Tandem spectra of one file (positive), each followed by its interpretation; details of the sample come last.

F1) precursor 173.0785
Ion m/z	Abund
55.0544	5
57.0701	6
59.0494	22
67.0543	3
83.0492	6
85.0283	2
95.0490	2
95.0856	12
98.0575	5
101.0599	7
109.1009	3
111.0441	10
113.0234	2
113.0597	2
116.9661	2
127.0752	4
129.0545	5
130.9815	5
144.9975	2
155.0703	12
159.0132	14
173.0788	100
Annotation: Best ion formula, uncertain: C6H14NaO4+. This spectrum alone may not be enough to confirm it. Eluted at 9.3 min.

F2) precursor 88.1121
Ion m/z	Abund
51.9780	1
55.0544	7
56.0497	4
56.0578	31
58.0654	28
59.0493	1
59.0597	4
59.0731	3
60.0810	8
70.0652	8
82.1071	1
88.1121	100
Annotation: Composition C5H14N+; not identified further. Eluted at 9.3 min.

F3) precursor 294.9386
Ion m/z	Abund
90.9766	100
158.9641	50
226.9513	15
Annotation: Likely inorganic or metal-containing ion. Confidence 0.80. Eluted at 9.4 min.

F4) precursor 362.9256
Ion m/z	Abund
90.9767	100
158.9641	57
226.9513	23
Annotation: Likely inorganic or metal-containing ion. Confidence 0.80. Eluted at 9.4 min.

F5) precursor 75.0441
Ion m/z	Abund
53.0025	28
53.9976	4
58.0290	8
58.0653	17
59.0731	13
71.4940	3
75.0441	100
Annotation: Ion C3H7O2+, likely [M+H]+ of C3H6O2; structure open. Eluted at 9.4 min.

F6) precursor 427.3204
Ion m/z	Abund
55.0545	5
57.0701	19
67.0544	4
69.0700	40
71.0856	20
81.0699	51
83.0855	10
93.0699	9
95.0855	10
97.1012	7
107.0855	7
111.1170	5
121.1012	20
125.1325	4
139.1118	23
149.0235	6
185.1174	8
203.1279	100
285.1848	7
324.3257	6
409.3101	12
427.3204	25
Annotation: Best ion formula, uncertain: C28H43O3+. This spectrum alone may not be enough to confirm it. Confidence 0.54. Eluted at 9.4 min.
Annotated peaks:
m/z 55.0545 C4H7+
m/z 57.0701 C4H9+
m/z 67.0544 C5H7+
m/z 69.0700 C5H9+
m/z 71.0856 C5H11+
m/z 81.0699 C6H9+
m/z 83.0855 C6H11+
m/z 93.0699 C7H9+
m/z 95.0855 C7H11+
m/z 97.1012 C7H13+
m/z 107.0855 C8H11+
m/z 111.1170 C8H15+
m/z 121.1012 C9H13+
m/z 125.1325 C9H17+
m/z 139.1118 C9H15O+
m/z 149.0235 C8H5O3+
m/z 185.1174 C10H17O3+
m/z 285.1848 C19H25O2+
m/z 409.3101 C28H41O2+ (H2O lost)
m/z 427.3204 precursor

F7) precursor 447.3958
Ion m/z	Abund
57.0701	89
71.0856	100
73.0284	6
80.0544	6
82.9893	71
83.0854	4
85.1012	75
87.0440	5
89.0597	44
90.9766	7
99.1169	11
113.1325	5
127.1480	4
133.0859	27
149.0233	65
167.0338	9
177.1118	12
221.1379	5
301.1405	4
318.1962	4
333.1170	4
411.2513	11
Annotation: Ion C26H56O3P+, likely [M+H]+ of C26H55O3P; structure open. Confidence 0.83. Eluted at 9.5 min.
Annotated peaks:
m/z 57.0701 C4H9+
m/z 71.0856 C5H11+
m/z 82.9893 H4O3P+
m/z 85.1012 C6H13+
m/z 99.1169 C7H15+
m/z 113.1325 C8H17+
Possible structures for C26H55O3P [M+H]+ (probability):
ditridecyl hydrogen phosphite, CCCCCCCCCCCCCOP(O)OCCCCCCCCCCCCC, p=0.30
bis(11-methyldodecyl) hydrogen phosphite, CC(C)CCCCCCCCCCOP(O)OCCCCCCCCCCC(C)C, p=0.07
octyl bis(3,5,5-trimethylhexyl) phosphite, CCCCCCCCOP(OCCC(C)CC(C)(C)C)OCCC(C)CC(C)(C)C, p=0.04
decyl dioctyl phosphite, CCCCCCCCCCOP(OCCCCCCCC)OCCCCCCCC, p=0.04
CC(C)CCCCCCCOP(OCCCCCC(C)C)OCCCCCC(C)C (in silico), p=0.03
not listed, p=0.52

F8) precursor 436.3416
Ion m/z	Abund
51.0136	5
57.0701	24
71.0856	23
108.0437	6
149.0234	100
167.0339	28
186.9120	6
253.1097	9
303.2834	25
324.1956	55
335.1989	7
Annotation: Ion C26H46NO4+, likely [M+NH4]+ of C26H42O4; structure open. Class: Benzene and substituted derivatives. Confidence 0.85. Eluted at 9.5 min.
Annotated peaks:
m/z 57.0701 C4H9+
m/z 71.0856 C5H11+
m/z 149.0234 C8H5O3+
m/z 167.0339 C8H7O4+
Possible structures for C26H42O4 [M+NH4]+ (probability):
Dinonyl phthalate, CCCCCCCCCOC(=O)c1ccccc1C(=O)OCCCCCCCCC, p=0.11
Octyl decyl phthalate, CCCCCCCCCCOC(=O)c1ccccc1C(=O)OCCCCCCCC, p=0.05
1-O-heptyl 2-O-undecyl benzene-1,2-dicarboxylate, CCCCCCCCCCCOC(=O)c1ccccc1C(=O)OCCCCCCC, p=0.04
bis(2-ethylheptyl) benzene-1,2-dicarboxylate, CCCCCC(CC)COC(=O)c1ccccc1C(=O)OCC(CC)CCCCC, p=0.03
not listed, p=0.77

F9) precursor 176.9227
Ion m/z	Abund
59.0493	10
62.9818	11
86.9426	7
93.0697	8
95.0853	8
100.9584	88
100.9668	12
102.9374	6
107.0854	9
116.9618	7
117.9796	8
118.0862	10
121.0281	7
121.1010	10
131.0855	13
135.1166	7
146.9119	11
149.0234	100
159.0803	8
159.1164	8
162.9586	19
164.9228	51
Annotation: Precursor loses CH2O to 146.9119. Eluted at 9.5 min.

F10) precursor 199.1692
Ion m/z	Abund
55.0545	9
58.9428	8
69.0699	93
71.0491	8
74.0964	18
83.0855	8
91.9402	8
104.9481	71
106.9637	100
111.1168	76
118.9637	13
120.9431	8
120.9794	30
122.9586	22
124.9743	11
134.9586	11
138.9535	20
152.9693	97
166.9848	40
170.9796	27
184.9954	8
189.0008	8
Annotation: Composition C12H23O2+; not identified further. A better scan would help confirm this. Some main peaks are unassigned, so the spectrum may be mixed. Eluted at 9.5 min.

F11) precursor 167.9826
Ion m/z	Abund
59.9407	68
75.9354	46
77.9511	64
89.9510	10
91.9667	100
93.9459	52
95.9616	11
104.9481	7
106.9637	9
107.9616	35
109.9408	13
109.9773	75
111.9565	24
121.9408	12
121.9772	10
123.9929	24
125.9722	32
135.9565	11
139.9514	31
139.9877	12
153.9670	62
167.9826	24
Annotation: Likely inorganic or metal-containing ion. Confidence 0.80. Eluted at 9.6 min.

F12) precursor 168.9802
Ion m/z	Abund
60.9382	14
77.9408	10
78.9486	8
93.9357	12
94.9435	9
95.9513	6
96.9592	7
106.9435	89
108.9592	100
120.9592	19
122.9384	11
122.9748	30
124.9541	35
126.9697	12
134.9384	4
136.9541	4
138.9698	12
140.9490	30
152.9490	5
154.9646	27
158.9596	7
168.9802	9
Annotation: Likely inorganic or metal-containing ion. Confidence 0.80. Eluted at 9.6 min.

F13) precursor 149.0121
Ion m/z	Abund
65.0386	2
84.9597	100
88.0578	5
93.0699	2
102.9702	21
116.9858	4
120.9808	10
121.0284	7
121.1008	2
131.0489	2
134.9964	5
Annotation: Likely inorganic or metal-containing ion. A better scan would help confirm this. Confidence 0.78. Eluted at 9.6 min.

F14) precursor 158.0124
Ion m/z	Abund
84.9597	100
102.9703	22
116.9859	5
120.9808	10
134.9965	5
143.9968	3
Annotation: Probably not a sample metabolite as such: calcium adduct ion, CaC4H8NO3+. Confidence 0.67. Eluted at 9.6 min.

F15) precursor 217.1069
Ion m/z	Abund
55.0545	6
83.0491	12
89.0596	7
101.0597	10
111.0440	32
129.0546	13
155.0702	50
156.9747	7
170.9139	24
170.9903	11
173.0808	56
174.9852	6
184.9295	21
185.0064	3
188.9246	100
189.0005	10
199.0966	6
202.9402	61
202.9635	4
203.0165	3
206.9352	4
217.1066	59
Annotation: Best ion formula, uncertain: C10H17O5+. This spectrum alone may not be enough to confirm it. Eluted at 9.7 min.

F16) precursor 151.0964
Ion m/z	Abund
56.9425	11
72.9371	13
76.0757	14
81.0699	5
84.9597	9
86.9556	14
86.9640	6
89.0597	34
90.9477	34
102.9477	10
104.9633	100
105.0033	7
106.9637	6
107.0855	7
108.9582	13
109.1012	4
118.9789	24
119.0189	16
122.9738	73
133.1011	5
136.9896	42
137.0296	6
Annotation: Ion C6H15O4+, likely [M+H]+ of C6H14O4; structure open. Some main peaks are unassigned, so the spectrum may be mixed. Eluted at 9.7 min.

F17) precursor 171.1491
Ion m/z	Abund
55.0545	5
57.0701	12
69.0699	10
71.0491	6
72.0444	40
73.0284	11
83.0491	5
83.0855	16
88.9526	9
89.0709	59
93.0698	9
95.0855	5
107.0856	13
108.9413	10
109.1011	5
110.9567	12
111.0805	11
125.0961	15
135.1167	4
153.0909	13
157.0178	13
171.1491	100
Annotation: [M+H]+ of C9H18N2O; best candidate, uncertain: 3-Cyclohexyl-1,1-dimethylurea, CN(C)C(=O)NC1CCCCC1. Confidence 0.52. Eluted at 9.7 min.
Annotated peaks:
m/z 55.0545 C4H7+
m/z 57.0701 C4H9+
m/z 69.0699 C5H9+
m/z 71.0491 C4H7O+
m/z 72.0444 C3H6NO+ (C6H13N lost)
m/z 83.0491 C5H7O+ (C4H12N2 lost)
m/z 83.0855 C6H11+ (C3H8N2O lost)
m/z 89.0709 C3H9N2O+ (C6H10 lost)
m/z 93.0698 C7H9+ (C2H10N2O lost)
m/z 95.0855 C7H11+ (C2H8N2O lost)
m/z 107.0856 C8H11+ (CH8N2O lost)
m/z 109.1011 C8H13+ (CH6N2O lost)
m/z 111.0805 C7H11O+ (C2H8N2 lost)
m/z 125.0961 C8H13O+ (CH6N2 lost)
m/z 171.1491 precursor
Possible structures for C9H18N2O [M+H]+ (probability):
3-Cyclohexyl-1,1-dimethylurea, CN(C)C(=O)NC1CCCCC1, p=0.52
not listed, p=0.48

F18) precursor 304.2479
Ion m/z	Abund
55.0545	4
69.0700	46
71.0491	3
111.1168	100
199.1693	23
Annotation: Likely 2,2,4-Trimethyl-1,3-pentadienol diisobutyrate, CC(C)C(=O)OCC(C)(C)C(OC(=O)C(C)C)C(C)C or a close isomer (C16H30O4, [M+NH4]+). Class: Carboxylic acids and derivatives. Confidence 0.89. Eluted at 9.7 min.
Annotated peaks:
m/z 69.0700 C5H9+
m/z 111.1168 C8H15+
m/z 199.1693 C12H23O2+
Possible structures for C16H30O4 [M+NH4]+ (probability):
2,2,4-Trimethyl-1,3-pentadienol diisobutyrate, CC(C)C(=O)OCC(C)(C)C(OC(=O)C(C)C)C(C)C, p=0.45
not listed, p=0.55

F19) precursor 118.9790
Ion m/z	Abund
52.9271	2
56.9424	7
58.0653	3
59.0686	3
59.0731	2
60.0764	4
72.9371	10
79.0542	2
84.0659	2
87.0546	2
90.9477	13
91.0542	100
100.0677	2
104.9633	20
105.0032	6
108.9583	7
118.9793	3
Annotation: Precursor loses C2H4 to 90.9477. Eluted at 9.7 min.

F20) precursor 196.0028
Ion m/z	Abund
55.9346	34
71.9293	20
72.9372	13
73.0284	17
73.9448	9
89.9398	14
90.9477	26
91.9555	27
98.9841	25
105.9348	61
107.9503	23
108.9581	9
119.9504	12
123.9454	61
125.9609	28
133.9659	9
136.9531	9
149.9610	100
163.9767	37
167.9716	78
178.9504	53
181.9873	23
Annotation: Likely inorganic or metal-containing ion. Confidence 0.80. Eluted at 9.8 min.

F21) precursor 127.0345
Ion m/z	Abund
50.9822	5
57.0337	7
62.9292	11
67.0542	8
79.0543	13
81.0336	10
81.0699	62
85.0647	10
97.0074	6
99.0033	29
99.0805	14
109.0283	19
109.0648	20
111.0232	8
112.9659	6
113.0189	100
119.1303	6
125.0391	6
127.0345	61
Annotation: Precursor loses C2H4 to 99.0033. Eluted at 9.8 min.

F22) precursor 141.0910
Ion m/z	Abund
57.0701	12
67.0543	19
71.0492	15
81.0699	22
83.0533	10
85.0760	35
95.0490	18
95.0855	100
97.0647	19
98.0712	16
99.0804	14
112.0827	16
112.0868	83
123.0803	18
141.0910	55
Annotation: Ion C8H13O2+, likely [M+H]+ of C8H12O2; structure open. Confidence 0.79. Eluted at 9.8 min.
Annotated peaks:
m/z 57.0701 C4H9+ (C4H4O2 lost)
m/z 67.0543 C5H7+ (C3H6O2 lost)
m/z 71.0492 C4H7O+ (C4H6O lost)
m/z 81.0699 C6H9+ (C2H4O2 lost)
m/z 95.0490 C6H7O+ (C2H6O lost)
m/z 95.0855 C7H11+ (CH2O2 lost)
m/z 97.0647 C6H9O+ (C2H4O lost)
m/z 99.0804 C6H11O+ (C2H2O lost)
m/z 123.0803 C8H11O+ (H2O lost)
m/z 141.0910 precursor

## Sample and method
MS platform: Q Exactive HF
Run details: method: reverse phase, positive mode, data dependent acquisition, Q Exactive HF; run type: pooled QC
Project: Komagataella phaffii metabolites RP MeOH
Tags: yeast, RP, metabolites
